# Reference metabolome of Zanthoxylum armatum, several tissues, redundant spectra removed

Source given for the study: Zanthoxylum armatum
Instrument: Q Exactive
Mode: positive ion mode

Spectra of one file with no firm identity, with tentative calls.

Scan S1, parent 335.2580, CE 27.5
335.2579(100) precursor|320.1048(4)|303.1001(4)|149.1325(4) C11H17+|147.1172(4) C11H15+|145.1013(4) C11H13+|135.1169(9) C10H15+|133.1013(6) C10H13+|131.0858(5) C10H11+|123.1171(6) C9H15+|121.1015(15) C9H13+|119.0859(9) C9H11+|117.0702(3) C9H9+|109.1016(18) C8H13+|107.0859(16) C8H11+|105.0702(11) C8H9+|95.0861(50) C7H11+|95.0495(3) C6H7O+|93.0705(39) C7H9+|91.0548(20) C7H7+|83.0862(8) C6H11+|81.0706(63) C6H9+|79.0549(38) C6H7+|69.0707(19) C5H9+|67.0550(74) C5H7+|57.0344(20) C3H5O+|55.0551(20) C4H7+|53.0395(5) C4H5+
ID: Tentatively the lipid MG 18:3 (C21H36O4, [M+H-H2O]+). (p = 0.60)

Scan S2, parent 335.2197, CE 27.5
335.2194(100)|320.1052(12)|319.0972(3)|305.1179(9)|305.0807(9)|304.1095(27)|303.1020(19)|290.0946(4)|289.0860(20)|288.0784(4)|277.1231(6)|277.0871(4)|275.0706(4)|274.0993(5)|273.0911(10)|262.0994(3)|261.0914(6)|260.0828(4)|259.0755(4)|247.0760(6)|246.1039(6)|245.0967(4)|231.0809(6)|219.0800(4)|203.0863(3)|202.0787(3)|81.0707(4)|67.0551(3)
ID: Best ion formula, uncertain: C18H32NaO4+. This spectrum alone may not be enough to confirm it.

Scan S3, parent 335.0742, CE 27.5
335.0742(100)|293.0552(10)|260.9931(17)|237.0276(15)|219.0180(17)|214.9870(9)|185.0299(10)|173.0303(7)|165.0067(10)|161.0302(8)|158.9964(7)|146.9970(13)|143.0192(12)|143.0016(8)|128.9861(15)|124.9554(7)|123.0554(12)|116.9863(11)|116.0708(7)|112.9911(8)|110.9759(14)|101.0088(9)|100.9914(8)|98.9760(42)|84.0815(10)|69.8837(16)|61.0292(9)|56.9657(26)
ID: Fragments with one fitting formula: 123.0554 C6H7N2O+, 116.0708 C5H10NO2+, 84.0815 C5H10N+.

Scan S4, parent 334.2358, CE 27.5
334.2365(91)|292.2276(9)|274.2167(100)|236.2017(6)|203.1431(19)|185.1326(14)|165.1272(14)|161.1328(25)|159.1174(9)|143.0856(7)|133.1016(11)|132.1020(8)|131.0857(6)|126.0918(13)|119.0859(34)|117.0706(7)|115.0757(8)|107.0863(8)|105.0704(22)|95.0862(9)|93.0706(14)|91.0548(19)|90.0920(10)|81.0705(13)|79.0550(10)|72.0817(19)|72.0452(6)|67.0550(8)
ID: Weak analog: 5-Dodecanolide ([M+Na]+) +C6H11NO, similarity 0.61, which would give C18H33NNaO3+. Fragments with one fitting formula: 143.0856 C11H11+, 133.1016 C10H13+, 132.1020 C6H14NO2+, 131.0857 C10H11+, 126.0918 C7H12NO+, 119.0859 C9H11+, 117.0706 C9H9+, 115.0757 C6H11O2+, 107.0863 C8H11+, 105.0704 C8H9+, 95.0862 C7H11+, 93.0706 C7H9+, 91.0548 C7H7+, 90.0920 C4H12NO+, 81.0705 C6H9+, 79.0550 C6H7+, 67.0550 C5H7+.

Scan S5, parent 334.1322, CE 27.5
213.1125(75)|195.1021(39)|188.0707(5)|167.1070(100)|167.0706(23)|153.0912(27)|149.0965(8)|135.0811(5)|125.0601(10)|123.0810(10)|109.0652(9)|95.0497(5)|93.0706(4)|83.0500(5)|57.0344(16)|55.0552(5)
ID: Tentative formulas, best first: C14H24NO6S+ 0.61. If right, neutral C14H23NO6S, [M+H]+. Under C14H24NO6S+: peaks explained: 213.1125 C11H17O4+, 195.1021 C11H15O3+, 188.0707 C11H10NO2+, 167.1070 C10H15O2+, 167.0706 C9H11O3+, 153.0912 C9H13O2+, 149.0965 C10H13O+, 135.0811 C9H11O+, 125.0601 C7H9O2+, 123.0810 C8H11O+, 109.0652 C7H9O+, 95.0497 C6H7O+, 93.0706 C7H9+, 83.0500 C5H7O+, 57.0344 C3H5O+, 55.0552 C4H7+.

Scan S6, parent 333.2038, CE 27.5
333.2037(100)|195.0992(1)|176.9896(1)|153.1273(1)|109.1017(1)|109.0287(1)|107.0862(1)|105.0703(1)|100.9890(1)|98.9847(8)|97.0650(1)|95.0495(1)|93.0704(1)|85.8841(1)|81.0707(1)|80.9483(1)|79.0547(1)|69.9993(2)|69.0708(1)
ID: Tentative formulas, best first: C18H30NaO4+ 0.26. Fragments with one fitting formula: 109.1017 C8H13+, 109.0287 C6H5O2+, 107.0862 C8H11+, 105.0703 C8H9+, 97.0650 C6H9O+, 95.0495 C6H7O+, 93.0704 C7H9+, 79.0547 C6H7+.

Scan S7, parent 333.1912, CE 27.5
167.0704(12) C9H11O3+|153.1277(100) C10H17O+|137.0602(11) C8H9O2+|135.1172(23) C10H15+|107.0860(12) C8H11+|98.9846(5)|93.0706(19) C7H9+|81.0707(22) C6H9+|79.0551(6) C6H7+|73.0656(6) C4H9O+|71.0500(16) C4H7O+
ID: Ion C16H29O7+, likely [M+H]+ of C16H28O7; structure open. (p = 0.86)

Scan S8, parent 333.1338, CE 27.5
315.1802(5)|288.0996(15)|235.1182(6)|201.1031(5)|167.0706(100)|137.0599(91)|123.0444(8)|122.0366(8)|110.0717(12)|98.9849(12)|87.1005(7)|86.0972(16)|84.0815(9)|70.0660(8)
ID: Possibly a dimer of the ion at 167.0706. Tentative formulas, best first: C10H27N2O6P2+ 0.20. Fragments with one fitting formula: 123.0444 C7H7O2+, 110.0717 C5H8N3+, 86.0972 C5H12N+, 84.0815 C5H10N+.

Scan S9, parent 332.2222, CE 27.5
317.0611(11)|272.2009(90) C18H26NO+ (C2H4O2 lost)|201.1278(7) C14H17O+|173.1325(26) C13H17+|165.1150(89) C10H15NO+•|145.1014(17) C11H13+|133.1013(20) C10H13+|131.0858(36) C10H11+|126.0916(9) C7H12NO+|119.0858(25) C9H11+|117.0702(35) C9H9+|107.0859(56) C8H11+|105.0704(25) C8H9+|98.9846(17)|95.0860(9) C7H11+|95.0497(20) C6H7O+|94.0418(30) C6H6O+•|93.0705(29) C7H9+|91.0549(48) C7H7+|81.0705(12) C6H9+|79.0550(100) C6H7+|72.0816(25) C4H10N+|71.0738(36)|67.0551(25) C5H7+|66.0472(38)|60.0451(8) C2H6NO+|56.0504(10) C3H6N+|55.0551(8) C4H7+
ID: Best ion formula, uncertain: C20H30NO3+. (p = 0.89)

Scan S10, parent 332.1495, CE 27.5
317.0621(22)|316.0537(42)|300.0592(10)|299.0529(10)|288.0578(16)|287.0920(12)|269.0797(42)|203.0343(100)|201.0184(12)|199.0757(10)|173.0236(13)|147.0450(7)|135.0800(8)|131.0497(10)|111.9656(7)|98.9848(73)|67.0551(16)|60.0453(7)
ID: Best ion formula, uncertain: C18H22NO5+.

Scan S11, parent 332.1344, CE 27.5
332.1342(71) precursor|314.1235(38) C14H20NO7+ (H2O lost)|170.0814(6) C8H12NO3+|152.0708(62) C8H10NO2+|136.0759(12) C8H10NO+|134.0604(11) C8H8NO+|124.0760(16) C7H10NO+|108.0813(100) C7H10N+|106.0656(4) C7H8N+|85.0291(7) C4H5O2+|69.0344(6) C4H5O+
ID: Tentatively Pyridoxine + O-Hex, Cc1ncc(COC2OC(CO)C(O)C(O)C2O)c(CO)c1O or a related isomer (C14H21NO8, [M+H]+). Class: Pyridines and derivatives. (p = 0.68).
Chance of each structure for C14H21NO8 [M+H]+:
  Pyridoxine + O-Hex, Cc1ncc(COC2OC(CO)C(O)C(O)C2O)c(CO)c1O (0.24)
  Cc1ncc(COCC2OC(O)C(O)C(O)C2O)c(CO)c1O (0.06)
  Cc1ncc(COC2(CO)OC(CO)C(O)C2O)c(CO)c1O (0.04)
  none of these (0.66)

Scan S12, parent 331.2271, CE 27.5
331.2271(100) precursor|316.0586(6)|249.1489(2) C15H21O3+ (C6H10 lost)|221.1179(4) C13H17O3+|207.1019(49) C12H15O3+|195.1022(6) C11H15O3+|169.0860(9) C9H13O3+|165.0549(2) C9H9O3+|161.0962(2) C11H13O+|153.0549(2) C8H9O3+|151.0758(7) C9H11O2+|123.0808(12) C8H11O+|121.1015(7) C9H13+|105.0704(2) C8H9+|98.9848(20)|97.0652(5) C6H9O+|95.0862(9) C7H11+|93.0705(4) C7H9+|83.0863(5) C6H11+|83.0134(2) C4H3O2+|81.0707(4) C6H9+|69.0707(5) C5H9+|57.0708(3) C4H9+|55.0551(3) C4H7+
ID: Ion C21H31O3+, likely [M+H]+ of C21H30O3; structure open. (p = 0.84).
Chance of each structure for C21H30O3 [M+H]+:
  CC(C)=CCC1CC2(CC=C(C)C)C(=O)C(C(=O)C=C2O)C1(C)C (0.16)
  CC(C)=CCC1=C(O)C2CC(CC=C(C)C)C(C)(C)C(C1=O)C2=O (0.12)
  none of these (0.72)

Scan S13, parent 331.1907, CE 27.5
331.1897(12) precursor|316.0582(61)|299.1643(17) C19H23O3+ (CH4O lost)|285.0395(12)|281.1541(14) C19H21O2+ (CH6O2 lost)|263.1437(8) C19H19O+ (CH8O3 lost)|257.0438(6)|253.1597(11) C18H21O+ (C2H6O3 lost)|211.1121(8) C15H15O+|201.0912(50) C13H13O2+|197.0965(15) C14H13O+|185.0963(8) C13H13O+|183.0808(14) C13H11O+|176.9895(11)|173.0602(7) C11H9O2+|171.0807(8) C12H11O+|161.0600(69) C10H9O2+|145.0651(30) C10H9O+|139.1120(8) C9H15O+|133.0651(41) C9H9O+|117.0702(6) C9H9+|115.0547(6) C9H7+|105.0704(34) C8H9+|98.9848(100)|95.0862(5) C7H11+|81.0706(9) C6H9+|79.0549(9) C6H7+|55.0188(8) C3H3O+
ID: The ion is C20H27O4+. (p = 0.94)

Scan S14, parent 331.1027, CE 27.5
277.0712(6) C14H13O6+ (3 H2O lost)|259.0607(9) C14H11O5+ (H8O4 lost)|247.0603(19) C13H11O5+ (CH8O4 lost)|235.0602(19) C12H11O5+ (C2H8O4 lost)|229.0501(4) C13H9O4+|211.0603(17) C10H11O5+|207.0655(8) C11H11O4+|193.0498(24) C10H9O4+|181.0498(16) C9H9O4+|176.9890(7)|169.0498(100) C8H9O4+|163.0394(7) C9H7O3+|157.0686(4)|156.0844(4)|151.0393(18) C8H7O3+|129.0658(7)|127.0395(5) C6H7O3+|124.0760(5)|123.0443(8) C7H7O2+|109.0288(4) C6H5O2+|98.9847(59)|97.0292(6) C5H5O2+|86.0972(5)|85.0292(19) C4H5O2+|84.0815(4)|81.0706(12) C6H9+|76.0224(6)|69.0343(5) C4H5O+
ID: Tentatively Myrciaphenone A, CC(=O)c1c(O)cc(O)cc1OC1OC(CO)C(O)C(O)C1O or a related isomer (C14H18O9, [M+H]+). Class: Organooxygen compounds. (p = 0.50).
Chance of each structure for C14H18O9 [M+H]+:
  Myrciaphenone A, CC(=O)c1c(O)cc(O)cc1OC1OC(CO)C(O)C(O)C1O (0.13)
  none of these (0.87)

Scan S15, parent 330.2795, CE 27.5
330.2793(100) precursor|257.1899(17) C18H25O+ (C4H11N lost)|231.2109(17) C17H27+ (C5H9NO lost)|229.1953(19) C17H25+|215.1797(20) C16H23+|161.1330(7) C12H17+|159.1170(11) C12H15+|149.1329(12) C11H17+|147.1170(19) C11H15+|145.1013(15) C11H13+|135.1171(29) C10H15+|133.1015(20) C10H13+|131.0858(14) C10H11+|121.1015(23) C9H13+|119.0859(15) C9H11+|109.1017(11) C8H13+|107.0859(21) C8H11+|105.0704(20) C8H9+|98.9847(40)|95.0862(23) C7H11+|93.0705(31) C7H9+|91.0549(20) C7H7+|81.0707(26) C6H9+|79.0550(23) C6H7+|74.0973(14) C4H12N+|67.0551(24) C5H7+|57.0708(26) C4H9+|55.0552(8) C4H7+
ID: The ion is C22H36NO+. (p = 0.99)
